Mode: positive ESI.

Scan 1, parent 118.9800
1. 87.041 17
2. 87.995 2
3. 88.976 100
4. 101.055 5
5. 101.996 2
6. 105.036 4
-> Reads as inorganic or metal-containing ion. A better scan would help confirm this. Retention time: 622 s.

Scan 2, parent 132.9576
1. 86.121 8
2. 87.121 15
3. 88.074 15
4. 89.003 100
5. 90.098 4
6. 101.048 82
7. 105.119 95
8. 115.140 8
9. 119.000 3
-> Reads as inorganic or metal-containing ion. A better scan would help confirm this. Retention time: 622 s.

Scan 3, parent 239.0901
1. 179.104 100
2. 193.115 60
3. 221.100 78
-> Ion formula probably C12H15O5+. A better scan would help confirm this. Much of the strong signal is not assigned to this ion. Retention time: 622 s.

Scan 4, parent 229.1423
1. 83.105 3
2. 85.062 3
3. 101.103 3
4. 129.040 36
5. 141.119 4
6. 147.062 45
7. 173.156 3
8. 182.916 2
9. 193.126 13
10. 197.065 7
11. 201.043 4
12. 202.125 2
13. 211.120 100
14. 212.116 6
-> Composition C12H21O4+; not identified further. A better scan would help confirm this. Much of the strong signal is not assigned to this ion. Retention time: 623 s.

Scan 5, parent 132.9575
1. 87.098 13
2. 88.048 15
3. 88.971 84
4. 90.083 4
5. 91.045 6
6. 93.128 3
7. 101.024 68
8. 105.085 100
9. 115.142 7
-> Reads as inorganic or metal-containing ion. A better scan would help confirm this. Retention time: 623 s.

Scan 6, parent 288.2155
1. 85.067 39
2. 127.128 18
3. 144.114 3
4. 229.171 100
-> Ion formula probably C15H30NO4+. A better scan would help confirm this. Much of the strong signal is not assigned to this ion. Retention time: 623 s.

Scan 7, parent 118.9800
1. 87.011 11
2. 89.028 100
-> Reads as inorganic or metal-containing ion. A better scan would help confirm this. Retention time: 623 s.

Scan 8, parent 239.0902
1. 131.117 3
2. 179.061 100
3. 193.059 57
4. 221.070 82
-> Ion formula probably C12H15O5+. A better scan would help confirm this. Much of the strong signal is not assigned to this ion. Retention time: 623 s.

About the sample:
Instrument: LTQ Orbitrap Velos (Thermo Scientific)
Study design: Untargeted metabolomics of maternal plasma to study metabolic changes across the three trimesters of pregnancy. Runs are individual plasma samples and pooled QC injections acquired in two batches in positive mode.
Run details: run type: pooled QC
Study: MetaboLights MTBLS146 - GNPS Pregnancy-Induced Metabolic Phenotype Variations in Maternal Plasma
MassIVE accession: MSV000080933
